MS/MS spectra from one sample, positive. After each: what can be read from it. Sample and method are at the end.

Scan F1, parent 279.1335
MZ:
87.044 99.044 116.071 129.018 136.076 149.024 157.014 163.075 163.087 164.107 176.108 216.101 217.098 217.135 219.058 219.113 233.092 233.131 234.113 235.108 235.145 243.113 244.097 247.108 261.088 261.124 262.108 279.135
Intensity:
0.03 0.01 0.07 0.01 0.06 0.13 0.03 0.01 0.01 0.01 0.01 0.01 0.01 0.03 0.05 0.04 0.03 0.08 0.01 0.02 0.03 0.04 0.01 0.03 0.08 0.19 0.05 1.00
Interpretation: Low-mass fragments fit 136.076 C8H10NO+, 116.071 C5H10NO2+, 99.044 C5H7O2+, 87.044 C4H7O2+. Elutes at 142 s.

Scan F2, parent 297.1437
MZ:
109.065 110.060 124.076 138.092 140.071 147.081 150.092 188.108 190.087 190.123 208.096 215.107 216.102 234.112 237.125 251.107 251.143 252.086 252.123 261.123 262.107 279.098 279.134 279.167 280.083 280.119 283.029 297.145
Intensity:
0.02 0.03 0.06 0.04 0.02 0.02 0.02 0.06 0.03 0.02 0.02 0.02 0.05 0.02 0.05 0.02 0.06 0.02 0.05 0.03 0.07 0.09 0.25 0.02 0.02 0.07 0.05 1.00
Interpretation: Low-mass fragments fit 150.092 C9H12NO+, 140.071 C7H10NO2+, 138.092 C8H12NO+, 124.076 C7H10NO+, 110.060 C6H8NO+, 109.065 C7H9O+. Elutes at 152 s.

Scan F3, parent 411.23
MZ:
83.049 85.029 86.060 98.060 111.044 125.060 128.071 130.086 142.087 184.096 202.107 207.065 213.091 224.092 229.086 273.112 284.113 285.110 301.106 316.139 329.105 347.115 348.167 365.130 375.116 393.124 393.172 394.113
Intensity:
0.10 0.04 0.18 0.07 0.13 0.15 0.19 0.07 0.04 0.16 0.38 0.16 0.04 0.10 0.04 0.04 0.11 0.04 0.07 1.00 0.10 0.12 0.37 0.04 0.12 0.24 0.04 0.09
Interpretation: Low-mass fragments fit 128.071 C6H10NO2+, 125.060 C7H9O2+, 111.044 C6H7O2+, 98.060 C5H8NO+, 86.060 C4H8NO+, 83.049 C5H7O+. Elutes at 159 s.

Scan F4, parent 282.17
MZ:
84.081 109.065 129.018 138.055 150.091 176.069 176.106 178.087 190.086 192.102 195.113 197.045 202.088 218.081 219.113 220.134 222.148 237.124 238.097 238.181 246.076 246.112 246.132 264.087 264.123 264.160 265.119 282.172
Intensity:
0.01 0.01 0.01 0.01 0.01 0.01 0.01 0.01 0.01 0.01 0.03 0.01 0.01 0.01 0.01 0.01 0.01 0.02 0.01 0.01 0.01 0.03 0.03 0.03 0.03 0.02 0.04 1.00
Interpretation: Low-mass fragments fit 138.055 C7H8NO2+, 109.065 C7H9O+, 84.081 C5H10N+. Elutes at 135 s.

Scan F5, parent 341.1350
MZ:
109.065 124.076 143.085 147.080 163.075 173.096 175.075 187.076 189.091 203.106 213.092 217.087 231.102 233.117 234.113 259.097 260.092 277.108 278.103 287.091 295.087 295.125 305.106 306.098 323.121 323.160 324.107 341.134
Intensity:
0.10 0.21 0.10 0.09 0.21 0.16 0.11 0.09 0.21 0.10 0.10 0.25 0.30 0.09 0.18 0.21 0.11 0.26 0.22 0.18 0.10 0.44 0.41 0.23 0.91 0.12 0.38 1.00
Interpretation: Low-mass fragments fit 143.085 C11H11+, 109.065 C7H9O+. Elutes at 166 s.

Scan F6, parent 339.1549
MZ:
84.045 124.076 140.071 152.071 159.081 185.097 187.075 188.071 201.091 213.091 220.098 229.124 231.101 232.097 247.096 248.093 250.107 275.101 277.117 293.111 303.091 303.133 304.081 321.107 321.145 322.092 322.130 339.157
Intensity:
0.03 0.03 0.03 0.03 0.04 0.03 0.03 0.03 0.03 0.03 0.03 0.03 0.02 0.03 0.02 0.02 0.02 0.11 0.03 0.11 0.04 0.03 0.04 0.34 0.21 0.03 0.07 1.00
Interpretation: Low-mass fragments fit 152.071 C8H10NO2+, 140.071 C7H10NO2+, 124.076 C7H10NO+, 84.045 C4H6NO+. Elutes at 135 s.

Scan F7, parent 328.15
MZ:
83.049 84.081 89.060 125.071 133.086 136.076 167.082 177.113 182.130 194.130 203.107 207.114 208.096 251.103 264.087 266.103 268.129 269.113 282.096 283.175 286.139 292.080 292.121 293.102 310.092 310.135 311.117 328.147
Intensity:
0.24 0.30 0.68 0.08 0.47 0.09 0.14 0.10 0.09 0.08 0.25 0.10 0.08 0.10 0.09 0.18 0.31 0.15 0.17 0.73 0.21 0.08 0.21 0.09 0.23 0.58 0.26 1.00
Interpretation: Low-mass fragments fit 167.082 C8H11N2O2+, 136.076 C8H10NO+, 133.086 C6H13O3+, 125.071 C6H9N2O+, 89.060 C4H9O2+, 84.081 C5H10N+, 83.049 C5H7O+. Elutes at 162 s.

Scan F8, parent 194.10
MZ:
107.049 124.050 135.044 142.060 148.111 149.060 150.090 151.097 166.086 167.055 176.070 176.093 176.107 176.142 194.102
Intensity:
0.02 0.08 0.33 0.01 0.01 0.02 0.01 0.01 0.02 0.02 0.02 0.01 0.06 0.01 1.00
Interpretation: Not annotated. Elutes at 157 s.

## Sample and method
Source given for the study: environmental samples
Mass spectrometer: Q Exactive
Preparation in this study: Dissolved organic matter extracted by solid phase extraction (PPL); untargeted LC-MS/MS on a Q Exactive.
Sample metadata: setting: coral reef incubation experiment; material: coral reef dissolved organic matter (PPL extract); extract: solid phase extraction PPL
Dataset: Coral reef DOM - REACTOME Hawaii 2017
Keywords: Coral, Incubation, Marine DOM
